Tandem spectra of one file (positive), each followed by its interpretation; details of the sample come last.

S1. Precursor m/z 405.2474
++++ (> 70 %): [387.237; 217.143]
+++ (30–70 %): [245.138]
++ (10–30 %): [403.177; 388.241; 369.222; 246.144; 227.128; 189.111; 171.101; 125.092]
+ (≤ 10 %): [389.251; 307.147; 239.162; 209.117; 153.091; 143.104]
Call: Best ion formula, uncertain: C20H37O8+. Eluted at 3.4 min.
Fragment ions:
  m/z 387.237 C20H35O7+
  m/z 369.222 C20H33O6+
  m/z 245.138 C12H21O5+
  m/z 239.162 C14H23O3+
  m/z 227.128 C12H19O4+
  m/z 217.143 C11H21O4+
  m/z 209.117 C12H17O3+
  m/z 189.111 C9H17O4+
  m/z 171.101 C9H15O3+
  m/z 153.091 C9H13O2+

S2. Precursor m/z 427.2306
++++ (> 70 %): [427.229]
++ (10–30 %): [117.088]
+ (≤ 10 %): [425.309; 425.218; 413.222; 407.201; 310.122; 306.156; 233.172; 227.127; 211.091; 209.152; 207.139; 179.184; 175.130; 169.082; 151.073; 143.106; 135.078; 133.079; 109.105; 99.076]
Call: The ion is C20H36NaO8+. This ion alone may not settle the call. Eluted at 3.4 min.

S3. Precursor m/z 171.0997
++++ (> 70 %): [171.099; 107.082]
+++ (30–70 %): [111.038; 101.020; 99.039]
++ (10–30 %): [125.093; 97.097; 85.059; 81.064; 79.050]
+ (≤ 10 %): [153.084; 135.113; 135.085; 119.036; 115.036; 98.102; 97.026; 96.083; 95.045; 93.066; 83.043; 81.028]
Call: The ion is C9H15O3+. This scan alone may not settle the call. Much of the strong signal is not assigned to this ion. Eluted at 3.4 min.

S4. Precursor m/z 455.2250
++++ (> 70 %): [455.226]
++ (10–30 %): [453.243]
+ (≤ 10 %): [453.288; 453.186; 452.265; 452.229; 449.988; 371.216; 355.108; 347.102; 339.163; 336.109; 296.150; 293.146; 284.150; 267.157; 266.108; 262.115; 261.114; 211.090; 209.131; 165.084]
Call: Best ion formula, uncertain: C21H36NaO9+. This ion alone may not settle the call. Eluted at 3.5 min.

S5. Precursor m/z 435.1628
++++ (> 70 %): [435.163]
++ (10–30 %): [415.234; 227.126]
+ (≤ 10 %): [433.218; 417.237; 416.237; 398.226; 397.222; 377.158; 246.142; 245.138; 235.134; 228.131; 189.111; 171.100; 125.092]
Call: Best ion formula, uncertain: C20H28NaO9+. This scan alone may not settle the call. Eluted at 3.5 min.
Fragment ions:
  m/z 435.163 precursor
  m/z 245.138 C12H21O5+
  m/z 235.134 C14H19O3+
  m/z 189.111 C9H17O4+
  m/z 125.092 C6H14NaO+

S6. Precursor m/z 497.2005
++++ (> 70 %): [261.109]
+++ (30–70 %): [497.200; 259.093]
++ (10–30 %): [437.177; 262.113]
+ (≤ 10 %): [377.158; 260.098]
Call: Best ion formula, uncertain: C22H34NaO11+. This scan alone may not settle the call. Eluted at 3.5 min.
Fragment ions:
  m/z 497.200 precursor
  m/z 437.177 C20H30NaO9+

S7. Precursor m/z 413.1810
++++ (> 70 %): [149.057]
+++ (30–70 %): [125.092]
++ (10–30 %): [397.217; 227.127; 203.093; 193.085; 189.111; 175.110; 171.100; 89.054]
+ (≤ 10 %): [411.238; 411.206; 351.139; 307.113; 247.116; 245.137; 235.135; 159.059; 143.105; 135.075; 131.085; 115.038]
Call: Best ion formula, uncertain: C20H29O9+. This scan alone may not settle the call. Much of the strong signal is not assigned to this ion. Eluted at 3.5 min.

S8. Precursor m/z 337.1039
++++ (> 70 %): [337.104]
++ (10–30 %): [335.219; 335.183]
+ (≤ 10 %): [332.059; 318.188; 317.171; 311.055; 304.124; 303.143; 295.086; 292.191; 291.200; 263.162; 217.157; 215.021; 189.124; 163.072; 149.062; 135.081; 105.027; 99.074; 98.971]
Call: Best ion formula, uncertain: C18H18NaO5+. This ion alone may not settle the call. Eluted at 3.5 min.

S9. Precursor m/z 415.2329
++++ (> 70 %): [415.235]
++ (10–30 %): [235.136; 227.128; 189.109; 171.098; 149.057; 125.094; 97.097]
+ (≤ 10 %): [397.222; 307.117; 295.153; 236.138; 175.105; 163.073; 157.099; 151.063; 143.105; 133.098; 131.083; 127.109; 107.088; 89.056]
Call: The ion is C21H35O8+. This ion alone may not settle the call. Eluted at 3.5 min.

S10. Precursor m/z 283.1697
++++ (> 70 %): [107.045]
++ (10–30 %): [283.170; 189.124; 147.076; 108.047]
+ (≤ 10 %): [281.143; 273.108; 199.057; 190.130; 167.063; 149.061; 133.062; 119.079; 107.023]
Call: Best ion formula, uncertain: C19H23O2+. This scan alone may not settle the call. Much of the strong signal is not assigned to this ion. Eluted at 3.5 min.

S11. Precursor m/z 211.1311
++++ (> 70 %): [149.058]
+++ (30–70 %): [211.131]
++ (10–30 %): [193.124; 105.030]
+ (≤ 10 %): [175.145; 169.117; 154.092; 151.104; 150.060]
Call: Ion C12H19O3+, likely [M+H]+ of C12H18O3; structure open. This scan alone may not settle the call. Eluted at 3.5 min.
Fragment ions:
  m/z 211.131 precursor
  m/z 149.058 C9H9O2+

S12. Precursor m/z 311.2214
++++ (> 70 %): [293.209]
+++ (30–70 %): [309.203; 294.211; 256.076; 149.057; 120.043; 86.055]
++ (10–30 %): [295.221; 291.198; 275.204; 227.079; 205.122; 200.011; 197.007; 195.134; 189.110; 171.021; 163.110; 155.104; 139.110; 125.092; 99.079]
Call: The ion is C18H31O4+. This scan alone may not settle the call. Much of the strong signal is not assigned to this ion. Eluted at 3.5 min.

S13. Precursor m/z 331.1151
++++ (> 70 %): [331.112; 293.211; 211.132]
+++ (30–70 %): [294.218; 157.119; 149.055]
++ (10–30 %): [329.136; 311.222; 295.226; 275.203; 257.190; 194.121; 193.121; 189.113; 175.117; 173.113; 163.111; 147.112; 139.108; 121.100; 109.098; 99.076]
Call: Best ion formula, uncertain: C16H20NaO6+. This scan alone may not settle the call. Much of the strong signal is not assigned to this ion. Eluted at 3.5 min.

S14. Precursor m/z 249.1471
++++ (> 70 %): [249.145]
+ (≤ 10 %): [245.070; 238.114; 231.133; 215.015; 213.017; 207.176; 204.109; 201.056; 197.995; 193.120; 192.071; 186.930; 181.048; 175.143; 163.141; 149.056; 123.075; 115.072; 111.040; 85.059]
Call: Best ion formula, uncertain: C13H22NaO3+. This ion alone may not settle the call. Eluted at 3.5 min.

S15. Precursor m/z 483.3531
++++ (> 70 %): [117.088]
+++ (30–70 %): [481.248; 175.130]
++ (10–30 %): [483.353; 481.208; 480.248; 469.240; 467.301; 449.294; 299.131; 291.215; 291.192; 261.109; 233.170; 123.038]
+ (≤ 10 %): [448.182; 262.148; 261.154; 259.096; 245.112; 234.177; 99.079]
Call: Best ion formula, uncertain: C24H51O9+. This scan alone may not settle the call. Much of the strong signal is not assigned to this ion. Eluted at 3.6 min.

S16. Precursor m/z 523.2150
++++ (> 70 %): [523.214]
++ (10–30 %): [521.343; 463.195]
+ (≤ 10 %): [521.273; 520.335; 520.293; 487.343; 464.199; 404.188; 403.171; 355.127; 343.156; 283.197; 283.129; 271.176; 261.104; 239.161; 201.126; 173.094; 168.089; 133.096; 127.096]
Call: Best ion formula, uncertain: C24H36NaO11+. This scan alone may not settle the call. Eluted at 3.6 min.

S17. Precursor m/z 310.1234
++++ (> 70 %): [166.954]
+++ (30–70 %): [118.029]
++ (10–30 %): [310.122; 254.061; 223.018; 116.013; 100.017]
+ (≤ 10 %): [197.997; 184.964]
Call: Ion C12H25NO4PS+, likely [M+H]+ of C12H24NO4PS; structure open. Eluted at 3.6 min.
Fragment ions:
  m/z 310.122 precursor
  m/z 254.061 C8H17NO4PS+
  m/z 223.018 C7H12O4PS+
  m/z 197.997 C4H9NO4PS+
  m/z 166.954 C3H4O4PS+
  m/z 118.029 C7H4NO+

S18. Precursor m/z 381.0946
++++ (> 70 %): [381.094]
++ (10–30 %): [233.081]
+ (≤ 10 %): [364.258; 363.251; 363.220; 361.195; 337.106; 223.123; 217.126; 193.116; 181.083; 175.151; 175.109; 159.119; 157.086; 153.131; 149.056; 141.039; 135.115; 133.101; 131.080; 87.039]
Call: Precursor loses CO2 to 337.106. Small ions: 131.080 C5H11N2O2+. Formula candidates: C13H21N2O9S+ (70% of fragment height). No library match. Eluted at 3.6 min.

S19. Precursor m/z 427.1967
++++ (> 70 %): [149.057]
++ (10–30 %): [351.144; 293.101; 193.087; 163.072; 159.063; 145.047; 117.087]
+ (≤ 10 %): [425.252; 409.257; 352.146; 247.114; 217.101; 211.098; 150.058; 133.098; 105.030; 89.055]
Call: Best ion formula, uncertain: C25H28N2NaO3+. This ion alone may not settle the call. Eluted at 3.6 min.
Fragment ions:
  m/z 217.101 C17H13+
  m/z 193.087 C11H13O3+
  m/z 163.072 C8H12NaO2+
  m/z 149.057 C7H10NaO2+

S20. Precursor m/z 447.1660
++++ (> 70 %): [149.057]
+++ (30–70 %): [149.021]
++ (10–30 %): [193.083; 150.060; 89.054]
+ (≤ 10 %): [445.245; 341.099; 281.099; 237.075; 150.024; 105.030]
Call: Best ion formula, uncertain: C23H27O9+. This scan alone may not settle the call. Much of the strong signal is not assigned to this ion. Eluted at 3.7 min.

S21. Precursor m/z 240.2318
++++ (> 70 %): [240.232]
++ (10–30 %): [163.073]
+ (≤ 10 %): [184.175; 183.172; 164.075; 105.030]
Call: Best ion formula, uncertain: C15H30NO+. Possibly formed in the source. Eluted at 3.7 min.

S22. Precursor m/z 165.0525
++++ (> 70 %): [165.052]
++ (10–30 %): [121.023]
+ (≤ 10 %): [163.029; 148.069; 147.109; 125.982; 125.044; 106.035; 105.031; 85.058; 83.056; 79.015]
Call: Best ion formula, uncertain: C7H10NaO3+. This scan alone may not settle the call. Eluted at 3.7 min.

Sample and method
Species: Homo sapiens
Mass spectrometer: maXis
This injection: material: skin; clinical group: healthy
Study: DrugMetabolism
